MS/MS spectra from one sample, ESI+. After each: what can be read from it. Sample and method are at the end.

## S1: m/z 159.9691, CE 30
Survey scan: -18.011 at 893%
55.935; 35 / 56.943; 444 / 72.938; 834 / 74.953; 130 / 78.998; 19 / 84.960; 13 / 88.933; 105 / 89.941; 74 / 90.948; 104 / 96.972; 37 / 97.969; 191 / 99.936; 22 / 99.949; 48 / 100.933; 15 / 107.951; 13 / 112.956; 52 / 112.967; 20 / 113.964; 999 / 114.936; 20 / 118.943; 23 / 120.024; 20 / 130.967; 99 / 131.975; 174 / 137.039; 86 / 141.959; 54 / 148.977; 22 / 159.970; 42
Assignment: Reads as inorganic or metal-containing ion. (p = 0.80). Elutes at 15.8 min.

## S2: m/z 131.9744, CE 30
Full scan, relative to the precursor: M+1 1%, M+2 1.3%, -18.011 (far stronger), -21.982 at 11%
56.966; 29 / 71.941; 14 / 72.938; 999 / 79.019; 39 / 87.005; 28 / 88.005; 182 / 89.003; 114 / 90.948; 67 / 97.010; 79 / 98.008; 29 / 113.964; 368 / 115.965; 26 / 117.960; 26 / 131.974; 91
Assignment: Reads as iron adduct ion (FeC2H6NO2+). (p = 0.97). Elutes at 15.6 min.

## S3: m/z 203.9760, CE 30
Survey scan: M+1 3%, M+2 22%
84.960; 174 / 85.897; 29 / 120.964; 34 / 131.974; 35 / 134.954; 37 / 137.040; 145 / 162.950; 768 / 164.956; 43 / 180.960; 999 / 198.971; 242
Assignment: Reads as inorganic or metal-containing ion. (p = 0.80). Elutes at 15.7 min.

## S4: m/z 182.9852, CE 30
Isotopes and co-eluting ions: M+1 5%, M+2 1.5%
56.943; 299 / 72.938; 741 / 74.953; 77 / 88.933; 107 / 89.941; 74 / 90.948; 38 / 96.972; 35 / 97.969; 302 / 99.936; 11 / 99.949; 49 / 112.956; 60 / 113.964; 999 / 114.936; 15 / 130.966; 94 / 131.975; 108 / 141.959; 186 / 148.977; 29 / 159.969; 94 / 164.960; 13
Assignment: Reads as inorganic or metal-containing ion. (p = 0.80). Elutes at 15.8 min.

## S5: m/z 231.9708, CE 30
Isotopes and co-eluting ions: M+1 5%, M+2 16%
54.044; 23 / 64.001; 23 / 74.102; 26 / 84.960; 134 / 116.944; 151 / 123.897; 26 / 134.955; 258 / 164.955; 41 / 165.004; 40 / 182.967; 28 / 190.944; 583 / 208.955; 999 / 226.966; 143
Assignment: Reads as inorganic or metal-containing ion. (p = 0.80). Elutes at 15.7 min.

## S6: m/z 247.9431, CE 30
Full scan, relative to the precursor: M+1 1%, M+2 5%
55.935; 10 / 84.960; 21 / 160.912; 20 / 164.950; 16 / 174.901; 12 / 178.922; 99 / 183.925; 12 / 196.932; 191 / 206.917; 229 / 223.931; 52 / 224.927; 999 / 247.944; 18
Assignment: Reads as inorganic or metal-containing ion. (p = 0.80). Elutes at 15.8 min.

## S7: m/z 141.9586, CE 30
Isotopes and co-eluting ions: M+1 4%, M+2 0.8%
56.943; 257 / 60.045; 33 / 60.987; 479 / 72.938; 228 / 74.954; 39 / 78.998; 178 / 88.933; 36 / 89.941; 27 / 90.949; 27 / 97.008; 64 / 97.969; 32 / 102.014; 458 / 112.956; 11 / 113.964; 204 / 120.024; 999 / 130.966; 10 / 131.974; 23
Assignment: Reads as inorganic or metal-containing ion. (p = 0.80). Elutes at 15.7 min.

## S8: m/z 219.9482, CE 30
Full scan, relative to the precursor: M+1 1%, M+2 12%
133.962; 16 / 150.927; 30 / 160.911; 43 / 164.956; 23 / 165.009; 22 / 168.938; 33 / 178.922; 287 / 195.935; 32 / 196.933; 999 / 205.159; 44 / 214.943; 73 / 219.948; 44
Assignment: Reads as inorganic or metal-containing ion. (p = 0.80). Elutes at 15.7 min.

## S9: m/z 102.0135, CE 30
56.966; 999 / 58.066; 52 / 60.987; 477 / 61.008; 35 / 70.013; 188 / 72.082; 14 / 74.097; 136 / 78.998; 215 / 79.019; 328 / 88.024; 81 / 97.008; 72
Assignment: Unknown. The spectrum may be mixed. Elutes at 15.7 min.

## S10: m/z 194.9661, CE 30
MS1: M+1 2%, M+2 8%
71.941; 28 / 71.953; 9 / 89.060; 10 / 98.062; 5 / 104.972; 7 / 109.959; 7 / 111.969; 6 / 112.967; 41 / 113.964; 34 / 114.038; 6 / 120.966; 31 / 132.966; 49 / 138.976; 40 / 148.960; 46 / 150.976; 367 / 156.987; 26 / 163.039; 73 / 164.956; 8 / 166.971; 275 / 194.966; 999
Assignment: Reads as inorganic or metal-containing ion. (p = 0.80). Elutes at 15.7 min.

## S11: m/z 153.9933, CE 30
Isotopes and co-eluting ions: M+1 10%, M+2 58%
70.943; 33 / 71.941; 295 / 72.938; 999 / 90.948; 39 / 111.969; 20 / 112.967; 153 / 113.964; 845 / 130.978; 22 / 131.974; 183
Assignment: Reads as inorganic or metal-containing ion. (p = 0.80). Elutes at 15.8 min.

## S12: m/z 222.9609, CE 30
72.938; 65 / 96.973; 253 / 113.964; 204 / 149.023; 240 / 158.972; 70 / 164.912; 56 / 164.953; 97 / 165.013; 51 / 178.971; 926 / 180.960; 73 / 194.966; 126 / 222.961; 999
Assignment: Reads as inorganic or metal-containing ion. (p = 0.80). Elutes at 15.8 min.

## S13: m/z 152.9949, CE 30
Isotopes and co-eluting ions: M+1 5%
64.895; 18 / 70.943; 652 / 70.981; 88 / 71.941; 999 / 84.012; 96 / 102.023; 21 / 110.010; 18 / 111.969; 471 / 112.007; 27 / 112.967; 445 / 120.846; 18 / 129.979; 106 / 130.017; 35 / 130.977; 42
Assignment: Reads as inorganic or metal-containing ion. (p = 0.80). Elutes at 15.6 min.

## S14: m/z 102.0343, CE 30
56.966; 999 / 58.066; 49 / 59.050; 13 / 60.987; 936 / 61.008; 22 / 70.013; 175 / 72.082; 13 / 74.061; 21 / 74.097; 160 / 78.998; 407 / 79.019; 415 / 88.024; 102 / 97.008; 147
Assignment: Not annotated. The spectrum may be mixed. Elutes at 15.8 min.

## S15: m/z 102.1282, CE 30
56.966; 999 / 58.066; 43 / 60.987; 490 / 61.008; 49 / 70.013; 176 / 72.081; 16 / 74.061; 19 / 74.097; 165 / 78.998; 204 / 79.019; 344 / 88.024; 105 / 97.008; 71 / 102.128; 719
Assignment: Ion formula probably C6H16N+. This scan alone may not settle the call. Much of the strong signal is not assigned to this ion. The spectrum may be mixed. Elutes at 15.7 min.

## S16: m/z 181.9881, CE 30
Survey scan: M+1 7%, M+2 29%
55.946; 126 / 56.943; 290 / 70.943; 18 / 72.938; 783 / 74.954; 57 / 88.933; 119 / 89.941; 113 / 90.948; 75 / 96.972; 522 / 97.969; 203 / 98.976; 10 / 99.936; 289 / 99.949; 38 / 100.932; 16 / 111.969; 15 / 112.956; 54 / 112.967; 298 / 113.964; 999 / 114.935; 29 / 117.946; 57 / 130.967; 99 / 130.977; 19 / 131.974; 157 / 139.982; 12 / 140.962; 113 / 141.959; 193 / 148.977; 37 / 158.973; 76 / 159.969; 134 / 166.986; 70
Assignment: Reads as inorganic or metal-containing ion. (p = 0.80). Elutes at 15.8 min.

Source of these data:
Species: Homo sapiens
Acquired on: Thermo Q Exactive Orbitrap
Run details: time: 24 h; method: positive mode, reversed phase; strain: 5637 bladder cancer cell line; material: cultured cells; sample source: T24 cells; treatment: Hypoxia plus glucose restriction
Title: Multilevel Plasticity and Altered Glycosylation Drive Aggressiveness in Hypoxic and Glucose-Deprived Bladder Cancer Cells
